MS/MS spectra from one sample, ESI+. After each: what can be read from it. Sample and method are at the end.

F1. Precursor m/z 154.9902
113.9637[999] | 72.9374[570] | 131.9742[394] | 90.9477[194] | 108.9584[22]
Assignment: Reads as inorganic or metal-containing ion. Observed at 0.0 min.

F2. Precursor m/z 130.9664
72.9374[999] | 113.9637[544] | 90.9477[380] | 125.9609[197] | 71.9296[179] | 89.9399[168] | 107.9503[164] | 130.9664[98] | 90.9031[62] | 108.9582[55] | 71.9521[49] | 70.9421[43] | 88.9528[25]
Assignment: Reads as inorganic or metal-containing ion. Observed at 0.1 min.

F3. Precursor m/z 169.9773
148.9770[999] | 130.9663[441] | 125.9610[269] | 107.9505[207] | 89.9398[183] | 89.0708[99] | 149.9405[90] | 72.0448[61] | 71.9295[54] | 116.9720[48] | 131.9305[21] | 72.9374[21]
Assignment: Reads as inorganic or metal-containing ion. Observed at 0.1 min.

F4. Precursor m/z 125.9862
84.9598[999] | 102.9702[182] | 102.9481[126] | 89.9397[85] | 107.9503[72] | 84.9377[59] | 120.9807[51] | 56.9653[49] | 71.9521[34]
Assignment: Reads as inorganic or metal-containing ion. Observed at 0.1 min.

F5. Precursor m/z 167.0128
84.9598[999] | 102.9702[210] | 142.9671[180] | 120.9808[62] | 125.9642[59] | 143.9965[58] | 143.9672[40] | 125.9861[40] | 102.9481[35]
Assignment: Reads as inorganic or metal-containing ion. Observed at 0.2 min.

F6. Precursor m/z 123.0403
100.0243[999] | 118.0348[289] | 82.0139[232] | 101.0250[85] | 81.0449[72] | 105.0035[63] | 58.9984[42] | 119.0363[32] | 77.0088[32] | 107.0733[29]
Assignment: Probably not a sample metabolite as such: magnesium adduct ion, MgC4H7N2O+. Observed at 0.2 min.

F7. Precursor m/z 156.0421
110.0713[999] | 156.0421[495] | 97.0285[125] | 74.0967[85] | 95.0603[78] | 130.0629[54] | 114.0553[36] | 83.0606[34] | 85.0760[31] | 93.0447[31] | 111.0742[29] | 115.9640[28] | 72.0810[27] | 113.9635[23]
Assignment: Reads as inorganic or metal-containing ion. A better scan would help confirm this. Observed at 0.2 min.

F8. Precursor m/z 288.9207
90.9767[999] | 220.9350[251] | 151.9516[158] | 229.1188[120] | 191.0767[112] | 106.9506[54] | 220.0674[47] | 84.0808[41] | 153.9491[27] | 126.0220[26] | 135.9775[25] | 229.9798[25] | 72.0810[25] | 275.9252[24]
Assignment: Reads as inorganic or metal-containing ion. Observed at 0.2 min.

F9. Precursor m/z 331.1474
211.1055[999] C8H16N2NaO3+ | 211.9965[963] | 331.1488[727] precursor | 314.0837[436] | 143.0319[421] C4H8NaO4+ | 169.0954[271] C6H14N2NaO2+ | 169.9858[217] | 296.0728[193] | 129.1026[184] C6H13N2O+ | 220.0659[167] | 150.0529[157] C6H9NNaO2+ | 70.0655[142] C4H8N+ | 84.0809[120] C5H10N+ | 136.0618[99]
Assignment: Ion C12H24N2NaO7+, likely [M+Na]+ of C12H24N2O7; structure open. A better scan would help confirm this. Observed at 0.3 min.

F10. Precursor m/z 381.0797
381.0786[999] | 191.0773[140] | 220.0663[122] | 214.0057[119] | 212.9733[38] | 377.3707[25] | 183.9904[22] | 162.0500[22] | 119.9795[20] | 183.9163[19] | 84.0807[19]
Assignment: Reads as inorganic or metal-containing ion. A better scan would help confirm this. Observed at 0.3 min.

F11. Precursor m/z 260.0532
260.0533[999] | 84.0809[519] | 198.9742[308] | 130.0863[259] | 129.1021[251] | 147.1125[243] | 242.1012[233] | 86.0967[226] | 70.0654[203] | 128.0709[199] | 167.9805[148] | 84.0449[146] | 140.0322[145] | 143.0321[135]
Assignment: Best ion formula, uncertain: C11H11NNaO5+. This ion alone may not settle the call. Observed at 0.3 min.

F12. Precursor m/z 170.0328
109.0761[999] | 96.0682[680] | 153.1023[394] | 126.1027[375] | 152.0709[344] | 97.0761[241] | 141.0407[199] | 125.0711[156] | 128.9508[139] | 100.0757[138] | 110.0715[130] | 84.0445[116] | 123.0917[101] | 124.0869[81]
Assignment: Unassigned. Observed at 0.3 min.

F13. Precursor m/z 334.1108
334.1130[999] precursor | 214.0686[646] C7H13NNaO5+ | 143.0316[626] C4H8NaO4+ | 214.0064[337] | 113.0209[287] C3H6NaO3+ | 124.0372[259] C4H7NNaO2+ | 244.0800[222] C8H15NNaO6+ | 164.9305[208] | 84.0809[120] C5H10N+ | 214.0503[83] | 204.0175[42] | 173.0420[35] C5H10NaO5+ | 142.9481[35] | 70.0653[34] C4H8N+
Assignment: Ion C11H21NNaO9+, likely [M+Na]+ of C11H21NO9; structure open. Observed at 0.3 min.

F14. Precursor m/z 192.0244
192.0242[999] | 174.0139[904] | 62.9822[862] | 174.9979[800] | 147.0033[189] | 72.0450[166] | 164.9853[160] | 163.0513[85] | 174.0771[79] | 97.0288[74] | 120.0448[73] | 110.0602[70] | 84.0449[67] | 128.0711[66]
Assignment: Mass differences fit NH3 to 174.9979, H2O to 174.0139, CH3NO to 147.0033, C5H7NO3 to 62.9822. Observed at 0.3 min.

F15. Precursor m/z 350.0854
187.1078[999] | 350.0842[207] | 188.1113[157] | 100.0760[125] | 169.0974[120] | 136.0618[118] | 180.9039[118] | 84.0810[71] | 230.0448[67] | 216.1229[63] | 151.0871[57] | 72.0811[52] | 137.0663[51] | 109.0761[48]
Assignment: By mass alone: 169.0974 C8H13N2O2+, 136.0618 C5H6N5+, 100.0760 C5H10NO+, 84.0810 C5H10N+, 72.0811 C4H10N+. Observed at 0.3 min.

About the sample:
Species: Rattus
Instrument: Q Exactive
Preparation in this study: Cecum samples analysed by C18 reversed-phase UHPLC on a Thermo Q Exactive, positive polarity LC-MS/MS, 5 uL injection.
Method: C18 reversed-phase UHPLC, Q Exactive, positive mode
Material: cecum
Project: SEED - Rat Cecum
Keywords: SEED, CMI, rat, cecum
